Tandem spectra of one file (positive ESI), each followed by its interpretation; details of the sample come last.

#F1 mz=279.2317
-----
81.069 <28> C6H9+ (loss of C12H22O2)
93.069 <3> C7H9+ (loss of C11H22O2)
95.086 <15> C7H11+ (loss of C11H20O2)
97.102 <3> C7H13+ (loss of C11H18O2)
109.102 <23> C8H13+ (loss of C10H18O2)
110.102 <4>
123.117 <17> C9H15+ (loss of C9H16O2)
137.134 <4>
147.117 <4> C11H15+ (loss of C7H16O2)
151.150 <6>
179.144 <3>
195.139 <3>
205.160 <4>
209.151 <4>
243.211 <6>
245.215 <3>
261.221 <7> C18H29O+ (loss of H2O)
279.233 <100> C18H31O2+ precursor
-----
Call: Composition C18H31O2+; not identified further. Likely class: Fatty Acyls. Estimated probability 1.00. Eluted at 9.0 min.

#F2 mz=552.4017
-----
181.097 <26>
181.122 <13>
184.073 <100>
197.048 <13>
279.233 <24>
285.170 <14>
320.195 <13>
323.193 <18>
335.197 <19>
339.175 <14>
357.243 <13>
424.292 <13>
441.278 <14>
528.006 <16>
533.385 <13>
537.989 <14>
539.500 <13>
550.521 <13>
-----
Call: Tentative composition C28H59NO7P+. Eluted at 9.0 min.

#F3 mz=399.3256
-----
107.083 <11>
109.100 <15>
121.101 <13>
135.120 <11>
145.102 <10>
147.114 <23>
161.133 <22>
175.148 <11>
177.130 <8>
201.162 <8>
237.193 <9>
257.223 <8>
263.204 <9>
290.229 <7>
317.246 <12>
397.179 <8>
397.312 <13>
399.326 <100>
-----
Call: Composition C27H43O2+; not identified further. Eluted at 9.0 min.

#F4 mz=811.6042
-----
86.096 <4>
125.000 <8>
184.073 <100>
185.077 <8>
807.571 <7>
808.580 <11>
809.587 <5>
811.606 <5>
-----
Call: Lipid PC 38:4 (C46H84NO8P, [M+H]+); chains and positions are not fixed. What was isolated is the M+1 isotope of that ion. Estimated probability 0.91. Eluted at 9.0 min.

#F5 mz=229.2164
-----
89.060 <11>
97.065 <3> C6H9O+ (loss of C8H20O)
97.101 <5> C7H13+ (loss of C7H16O2)
99.119 <9>
103.075 <22> C5H11O2+ (loss of C9H18)
109.099 <8>
111.119 <7>
117.091 <14> C6H13O2+ (loss of C8H16)
121.088 <3>
131.109 <4>
139.115 <4>
151.151 <3>
159.138 <6> C9H19O2+ (loss of C5H10)
173.155 <4>
186.986 <3>
210.197 <4>
217.023 <3>
229.217 <100> C14H29O2+ precursor
-----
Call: Likely formula C14H28O2 ([M+H]+, ion C14H29O2+). Estimated probability 0.71. Eluted at 9.0 min.
Candidates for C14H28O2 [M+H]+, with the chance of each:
Methyl tridecanoate, CCCCCCCCCCCCC(=O)OC: 39%
Ethyl dodecanoate, CCCCCCCCCCCC(=O)OCC: 9%
Dodecyl acetate, CCCCCCCCCCCCOC(C)=O: 7%
other: 45%

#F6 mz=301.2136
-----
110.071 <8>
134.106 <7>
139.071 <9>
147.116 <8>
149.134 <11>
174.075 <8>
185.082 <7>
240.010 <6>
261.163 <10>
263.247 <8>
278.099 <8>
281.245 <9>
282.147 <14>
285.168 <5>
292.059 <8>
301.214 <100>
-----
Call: Composition C18H30NaO2+; not identified further. This ion alone may not settle the call. Eluted at 9.0 min.

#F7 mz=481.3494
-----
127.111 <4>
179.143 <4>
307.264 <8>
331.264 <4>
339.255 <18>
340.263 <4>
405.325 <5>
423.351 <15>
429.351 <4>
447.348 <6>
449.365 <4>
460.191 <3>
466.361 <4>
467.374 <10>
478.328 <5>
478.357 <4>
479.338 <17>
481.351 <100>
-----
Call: Tentative composition C26H50NaO6+. This scan alone may not settle the call. Eluted at 9.1 min.

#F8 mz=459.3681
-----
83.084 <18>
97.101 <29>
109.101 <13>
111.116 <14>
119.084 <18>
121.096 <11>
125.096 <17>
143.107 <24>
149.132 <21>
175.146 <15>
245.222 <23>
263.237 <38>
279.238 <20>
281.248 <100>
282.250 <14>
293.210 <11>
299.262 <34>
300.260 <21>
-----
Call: Tentative composition C26H51O6+. Eluted at 9.1 min.

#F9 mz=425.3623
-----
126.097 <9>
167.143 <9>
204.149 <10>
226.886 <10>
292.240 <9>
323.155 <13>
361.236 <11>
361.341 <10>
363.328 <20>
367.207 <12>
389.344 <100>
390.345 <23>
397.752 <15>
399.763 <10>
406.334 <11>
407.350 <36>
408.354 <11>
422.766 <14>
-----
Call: Tentative composition C26H49O4+. Eluted at 9.1 min.

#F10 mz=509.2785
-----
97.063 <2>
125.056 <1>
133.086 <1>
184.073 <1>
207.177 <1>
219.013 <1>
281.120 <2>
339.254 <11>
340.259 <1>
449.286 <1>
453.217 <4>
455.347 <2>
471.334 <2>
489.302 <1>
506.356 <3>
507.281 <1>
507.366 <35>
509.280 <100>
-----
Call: Tentative composition C29H43NaO4P+. This ion alone may not settle the call. Eluted at 9.1 min.

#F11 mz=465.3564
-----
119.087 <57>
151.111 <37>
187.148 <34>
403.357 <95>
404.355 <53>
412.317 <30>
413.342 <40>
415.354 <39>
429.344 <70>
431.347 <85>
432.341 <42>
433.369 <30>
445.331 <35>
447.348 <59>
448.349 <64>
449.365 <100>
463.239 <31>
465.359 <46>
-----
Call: Tentative composition C28H49O5+. This scan alone may not settle the call. Eluted at 9.1 min.

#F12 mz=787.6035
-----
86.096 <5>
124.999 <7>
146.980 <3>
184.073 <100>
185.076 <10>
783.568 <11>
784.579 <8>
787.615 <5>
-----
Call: Composition C44H85NO8P+; not identified further. Likely class: Glycerophospholipids. What was isolated is the M+1 isotope of that ion. Estimated probability 0.93. Eluted at 9.1 min.

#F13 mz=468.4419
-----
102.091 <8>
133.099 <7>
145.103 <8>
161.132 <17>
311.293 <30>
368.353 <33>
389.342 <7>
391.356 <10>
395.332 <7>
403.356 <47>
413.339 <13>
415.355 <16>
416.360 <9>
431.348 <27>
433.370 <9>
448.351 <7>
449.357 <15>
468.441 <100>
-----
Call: Tentative composition C29H58NO3+. This scan alone may not settle the call. Eluted at 9.2 min.

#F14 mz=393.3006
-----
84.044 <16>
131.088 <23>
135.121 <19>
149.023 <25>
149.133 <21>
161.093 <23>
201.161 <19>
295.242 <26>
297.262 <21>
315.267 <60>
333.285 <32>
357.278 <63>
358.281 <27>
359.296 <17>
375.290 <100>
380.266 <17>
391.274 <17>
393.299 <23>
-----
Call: Likely formula C24H40O4 ([M+H]+, ion C24H41O4+). Much of the strong signal is not assigned to this ion. Eluted at 9.2 min.

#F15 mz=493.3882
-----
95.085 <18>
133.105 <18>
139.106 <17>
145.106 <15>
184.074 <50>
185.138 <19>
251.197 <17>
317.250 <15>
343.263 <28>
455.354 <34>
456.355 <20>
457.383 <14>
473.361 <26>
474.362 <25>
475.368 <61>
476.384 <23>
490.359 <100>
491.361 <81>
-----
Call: Low-mass fragments fit 95.085 C7H11+. Eluted at 9.2 min.

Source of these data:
Source: Homo sapiens
MS platform: maXis 4G
Preparation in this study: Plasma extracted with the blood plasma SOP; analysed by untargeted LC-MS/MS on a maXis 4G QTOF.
Material: blood plasma
Clinical group: liver cirrhosis
Project: Nobel twin study blood plasma
Tags: blood, serum, twins, NAFLD, Cirrhosis
